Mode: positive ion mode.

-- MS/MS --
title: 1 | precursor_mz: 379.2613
• 81.0334[9] C5H5O+
• 85.1013[3]
• 98.9840[77] H4O4P+
• 155.0107[100] C3H8O5P+
• 179.1433[8] C12H19O+
• 379.2607[14] precursor
Result: Ion formula probably C19H40O5P+. RT = 930 s

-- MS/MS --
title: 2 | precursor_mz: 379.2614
• 71.0844[3]
• 85.1010[4]
• 98.9840[91] H4O4P+
• 155.0106[100] C3H8O5P+
• 379.2610[16] precursor
Result: Ion formula probably C19H40O5P+. RT = 911 s

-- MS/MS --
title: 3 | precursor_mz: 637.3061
• 83.0489[6] C5H7O+
• 133.1010[2]
• 147.1170[29] C11H15+
• 163.0158[6] C5H8O4P+
• 239.0477[14]
• 260.9935[5]
• 337.0242[96]
• 393.0869[66] C15H23O8P2+
• 469.1188[11] C21H27O8P2+
• 525.1812[21] C25H35O8P2+
• 581.2433[28] C29H43O8P2+ loss of C4H8
• 637.3045[100] precursor
Result: Ion formula probably C33H51O8P2+. RT = 1003 s

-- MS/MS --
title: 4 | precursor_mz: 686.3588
• 83.0487[14] C5H7O+
• 181.0261[38] C5H10O5P+
• 189.0313[9] C7H10O4P+
• 227.0475[7]
• 245.0946[11]
• 283.1096[15]
• 313.1204[35]
• 369.1826[74]
• 557.2061[12] C26H39O9P2+
• 613.2686[14] C30H47O9P2+ loss of C4H11N
• 669.3302[100] C34H55O9P2+ loss of NH3
Result: Likely formula C34H54O9P2 ([M+NH4]+, ion C34H58NO9P2+). RT = 992 s

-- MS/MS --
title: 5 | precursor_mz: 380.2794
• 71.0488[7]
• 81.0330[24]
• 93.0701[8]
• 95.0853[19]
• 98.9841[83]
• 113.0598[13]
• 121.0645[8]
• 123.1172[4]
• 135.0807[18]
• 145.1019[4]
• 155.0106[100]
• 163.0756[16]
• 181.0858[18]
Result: Ion formula probably C22H38NO4+. The call may need more than this one scan. Some main peaks are unassigned, so the spectrum may be mixed. RT = 924 s

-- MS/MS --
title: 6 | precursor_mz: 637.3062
• 83.0490[7] C5H7O+
• 147.1169[20] C11H15+
• 163.0155[3] C5H8O4P+
• 189.1648[3]
• 239.0465[9] C11H12O4P+
• 337.0237[62]
• 393.0874[41] C15H23O8P2+
• 525.1794[17] C25H35O8P2+
• 581.2424[25] C29H43O8P2+ loss of C4H8
• 637.3042[100] precursor
Result: Tentatively CC(C)(C)c1ccc(OP2(=O)OCC3(CO2)COP(=O)(Oc2ccc(C(C)(C)C)cc2C(C)(C)C)OC3)c(C(C)(C)C)c1 (C33H50O8P2, [M+H]+). RT = 1002 s.
Possible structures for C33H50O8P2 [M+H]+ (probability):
  CC(C)(C)c1ccc(OP2(=O)OCC3(CO2)COP(=O)(Oc2ccc(C(C)(C)C)cc2C(C)(C)C)OC3)c(C(C)(C)C)c1 (0.63)
  something else (0.37)

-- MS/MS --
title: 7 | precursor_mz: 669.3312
• 83.0487[22] C5H7O+
• 147.1168[5] C11H15+
• 181.0260[68] C5H10O5P+
• 189.0312[15] C7H10O4P+
• 227.0471[13] C10H12O4P+
• 241.0624[4] C11H14O4P+
• 245.0943[15]
• 283.1094[16]
• 313.1198[36]
• 327.1357[1]
• 369.1826[58] C19H30O5P+
• 501.1458[2]
• 557.2069[7] C26H39O9P2+
• 613.2708[6] C30H47O9P2+ loss of C4H8
• 669.3307[100] precursor
Result: Likely formula C34H54O9P2 ([M+H]+, ion C34H55O9P2+). This scan alone may not settle the call. RT = 990 s.
Possible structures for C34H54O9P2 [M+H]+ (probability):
  COP(=O)(OCC1(CO)COP(=O)(Oc2ccc(C(C)(C)C)cc2C(C)(C)C)OC1)Oc1ccc(C(C)(C)C)cc1C(C)(C)C (in silico) (0.15)
  something else (0.85)

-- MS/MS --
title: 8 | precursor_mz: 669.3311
• 83.0486[23] C5H7O+
• 147.1169[5] C11H15+
• 181.0261[65] C5H10O5P+
• 189.0314[16] C7H10O4P+
• 227.0469[13] C10H12O4P+
• 245.0937[14] C11H18O4P+
• 283.1096[16]
• 313.1203[38]
• 327.1342[1]
• 369.1831[54] C19H30O5P+
• 557.2060[6] C26H39O9P2+
• 613.2694[6] C30H47O9P2+ loss of C4H8
• 669.3306[100] precursor
Result: Likely formula C34H54O9P2 ([M+H]+, ion C34H55O9P2+). This scan alone may not settle the call. RT = 989 s.
Possible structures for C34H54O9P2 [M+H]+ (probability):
  COP(=O)(OCC1(CO)COP(=O)(Oc2ccc(C(C)(C)C)cc2C(C)(C)C)OC1)Oc1ccc(C(C)(C)C)cc1C(C)(C)C (in silico) (0.15)
  something else (0.85)

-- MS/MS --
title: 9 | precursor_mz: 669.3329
• 83.0488[31] C5H7O+
• 181.0260[81] C5H10O5P+
• 189.0312[23] C7H10O4P+
• 195.0421[2]
• 227.0471[20] C10H12O4P+
• 245.0938[17] C11H18O4P+
• 283.1097[18]
• 313.1205[48]
• 369.1827[43] C19H30O5P+
• 613.2682[21] C30H47O9P2+ loss of C4H8
• 669.3303[100] precursor
Result: Likely formula C34H54O9P2 ([M+H]+, ion C34H55O9P2+). RT = 1011 s.
Possible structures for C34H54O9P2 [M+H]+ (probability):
  COP(=O)(OCC1(CO)COP(=O)(Oc2ccc(C(C)(C)C)cc2C(C)(C)C)OC1)Oc1ccc(C(C)(C)C)cc1C(C)(C)C (in silico) (0.19)
  something else (0.81)

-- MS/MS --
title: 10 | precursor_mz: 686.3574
• 83.0487[15] C5H7O+
• 181.0260[35] C5H10O5P+
• 189.0316[7] C7H10O4P+
• 227.0473[6]
• 245.0938[11] C11H18O4P+
• 283.1103[13]
• 313.1203[31]
• 339.1714[2]
• 369.1823[69]
• 383.1981[2]
• 557.2059[12] C26H39O9P2+
• 613.2687[12] C30H47O9P2+ loss of C4H11N
• 669.3299[100] C34H55O9P2+ loss of NH3
Result: Likely formula C34H54O9P2 ([M+NH4]+, ion C34H58NO9P2+). RT = 991 s

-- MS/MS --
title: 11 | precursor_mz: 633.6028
• 75.0435[26] C3H7O2+
• 93.0543[67] C3H9O3+
• 99.1166[4]
• 317.3049[100] C19H41O3+
Result: Tentatively the lipid MG O-16:0 (C19H40O3, [2M+H]+). This ion alone may not settle the call. RT = 992 s

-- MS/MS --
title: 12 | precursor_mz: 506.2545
• 85.0287[4] C4H5O2+
• 105.0698[100] C8H9+
• 119.0490[11] C8H7O+
• 249.1126[16] C14H17O4+
• 369.1687[7] C22H25O5+
• 489.2274[16] C30H33O6+ loss of NH3
Result: Likely formula C30H32O6 ([M+NH4]+, ion C30H36NO6+). RT = 916 s.
Possible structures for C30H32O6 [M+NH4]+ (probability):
  Cc1ccc(C2OCC(C3OC(c4ccc(C)cc4)OC4COC(c5ccc(C)cc5)OC43)O2)cc1 (0.11)
  something else (0.89)

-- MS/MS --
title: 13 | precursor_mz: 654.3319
• 147.1168[7] C11H15+
• 239.0482[5]
• 337.0240[23]
• 393.0865[34] C15H23O8P2+
• 525.1805[19] C25H35O8P2+
• 581.2424[36] C29H43O8P2+ loss of C4H11N
• 637.3046[100] C33H51O8P2+ loss of NH3
Result: Tentatively CC(C)(C)c1ccc(OP2(=O)OCC3(CO2)COP(=O)(Oc2ccc(C(C)(C)C)cc2C(C)(C)C)OC3)c(C(C)(C)C)c1 (C33H50O8P2, [M+NH4]+). RT = 1005 s.
Possible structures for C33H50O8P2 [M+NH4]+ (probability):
  CC(C)(C)c1ccc(OP2(=O)OCC3(CO2)COP(=O)(Oc2ccc(C(C)(C)C)cc2C(C)(C)C)OC3)c(C(C)(C)C)c1 (0.62)
  something else (0.38)

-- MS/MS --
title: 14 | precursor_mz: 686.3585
• 83.0485[18] C5H7O+
• 147.1168[3]
• 181.0260[46] C5H10O5P+
• 189.0313[10] C7H10O4P+
• 227.0465[9] C10H12O4P+
• 245.0937[14] C11H18O4P+
• 283.1099[15]
• 313.1201[42]
• 369.1830[56]
• 557.2060[9] C26H39O9P2+
• 613.2693[19] C30H47O9P2+ loss of C4H11N
• 669.3305[100] C34H55O9P2+ loss of NH3
Result: Likely formula C34H54O9P2 ([M+NH4]+, ion C34H58NO9P2+). RT = 1013 s

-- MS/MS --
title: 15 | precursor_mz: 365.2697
• 81.0692[9] C6H9+
• 95.0857[13] C7H11+
• 109.1011[11] C8H13+
• 147.1178[8]
• 157.1011[7] C12H13+
• 161.1312[5] C12H17+
• 347.2585[39] C22H35O3+ loss of H2O
• 365.2685[100] precursor
Result: Likely formula C22H36O4 ([M+H]+, ion C22H37O4+). This scan alone may not settle the call. RT = 923 s.
Possible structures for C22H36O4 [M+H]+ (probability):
  CCCCC(C)(O)CC=CC1C=CC(=O)C1CCCCCCC(=O)OC (0.14)
  something else (0.86)

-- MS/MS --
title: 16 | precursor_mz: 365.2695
• 81.0694[3] C6H9+
• 95.0856[5] C7H11+
• 135.0804[3] C9H11O+
• 347.2581[25] C22H35O3+ loss of H2O
• 365.2692[100] precursor
Result: Likely formula C22H36O4 ([M+H]+, ion C22H37O4+). RT = 920 s

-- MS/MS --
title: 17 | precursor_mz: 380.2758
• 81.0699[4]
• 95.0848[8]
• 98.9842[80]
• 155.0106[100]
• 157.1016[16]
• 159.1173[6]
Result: By mass alone: 159.1173 C12H15+, 157.1016 C12H13+, 95.0848 C7H11+. RT = 941 s

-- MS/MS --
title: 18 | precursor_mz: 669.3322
• 83.0487[32] C5H7O+
• 147.1170[6] C11H15+
• 181.0259[79] C5H10O5P+
• 189.0313[25] C7H10O4P+
• 227.0474[19]
• 245.0945[18]
• 283.1096[19]
• 313.1199[48]
• 369.1831[42] C19H30O5P+
• 557.2054[6] C26H39O9P2+
• 613.2687[23] C30H47O9P2+ loss of C4H8
• 669.3301[100] precursor
Result: Likely formula C34H54O9P2 ([M+H]+, ion C34H55O9P2+). RT = 1012 s.
Possible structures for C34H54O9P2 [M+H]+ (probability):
  COP(=O)(OCC1(CO)COP(=O)(Oc2ccc(C(C)(C)C)cc2C(C)(C)C)OC1)Oc1ccc(C(C)(C)C)cc1C(C)(C)C (in silico) (0.19)
  something else (0.81)

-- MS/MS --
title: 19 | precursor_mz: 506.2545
• 83.0492[4]
• 105.0698[100] C8H9+
• 119.0491[9] C8H7O+
• 249.1125[12] C14H17O4+
• 489.2284[15] C30H33O6+ loss of NH3
Result: Likely formula C30H32O6 ([M+NH4]+, ion C30H36NO6+). RT = 914 s.
Possible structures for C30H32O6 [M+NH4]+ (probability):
  Cc1ccc(C2OCC(C3OC(c4ccc(C)cc4)OC4COC(c5ccc(C)cc5)OC43)O2)cc1 (0.11)
  something else (0.89)

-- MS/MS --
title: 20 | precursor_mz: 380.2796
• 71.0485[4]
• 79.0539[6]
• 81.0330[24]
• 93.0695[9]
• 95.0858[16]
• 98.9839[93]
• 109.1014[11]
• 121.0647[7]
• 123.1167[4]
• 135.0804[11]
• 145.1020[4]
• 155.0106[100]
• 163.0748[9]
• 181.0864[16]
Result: Ion formula probably C22H38NO4+. The call may need more than this one scan. Some main peaks are unassigned, so the spectrum may be mixed. RT = 923 s

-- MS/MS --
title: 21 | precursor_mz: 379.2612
• 85.1010[5] C6H13+
• 98.9838[98] H4O4P+
• 155.0102[100] C3H8O5P+
• 157.1021[4]
• 379.2606[14] precursor
Result: Ion formula probably C19H40O5P+. RT = 952 s

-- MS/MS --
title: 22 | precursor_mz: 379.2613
• 81.0691[3]
• 98.9842[73] H4O4P+
• 155.0106[100] C3H8O5P+
• 379.2622[15] precursor
Result: Ion formula probably C19H40O5P+. RT = 931 s

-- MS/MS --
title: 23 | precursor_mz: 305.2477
• 81.0699[21] C6H9+
• 93.0695[27] C7H9+
• 95.0856[23] C7H11+
• 121.1012[18] C9H13+
• 133.1010[14] C10H13+
• 147.1164[12] C11H15+
• 161.1338[7]
• 171.1179[5]
• 221.1546[13] C14H21O2+ loss of C6H12
• 305.2474[100] precursor
Result: Tentatively the lipid FA 20:4 (C20H32O2, [M+H]+). RT = 999 s

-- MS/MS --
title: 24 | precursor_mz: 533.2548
• 471.2516[4] C32H31N4+ loss of CH2O3
• 500.2204[11] C32H28N4O2+•
• 515.2450[60] C33H31N4O2+ loss of H2O
• 533.2535[100] precursor
Result: Likely formula C33H32N4O3 ([M+H]+, ion C33H33N4O3+). Class: Tetrapyrroles and derivatives. RT = 1019 s

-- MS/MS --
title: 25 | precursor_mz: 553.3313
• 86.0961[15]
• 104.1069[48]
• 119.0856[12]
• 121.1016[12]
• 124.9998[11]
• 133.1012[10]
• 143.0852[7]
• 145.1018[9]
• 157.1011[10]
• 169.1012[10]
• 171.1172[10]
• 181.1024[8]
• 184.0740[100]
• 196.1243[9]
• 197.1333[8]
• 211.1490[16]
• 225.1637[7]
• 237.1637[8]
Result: By mass alone: 171.1172 C13H15+, 169.1012 C13H13+, 157.1011 C12H13+, 145.1018 C11H13+, 143.0852 C11H11+, 133.1012 C10H13+, 121.1016 C9H13+, 119.0856 C9H11+, 104.1069 C5H14NO+, 86.0961 C5H12N+. RT = 926 s

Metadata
Organism or sample type: Montastraea cavernosa
MS platform: impact II
Preparation in this study: Syringe samples from corals extracted with solvent; LC-MS/MS on a Bruker impact II QTOF.
Material: coral syringe sample
Study: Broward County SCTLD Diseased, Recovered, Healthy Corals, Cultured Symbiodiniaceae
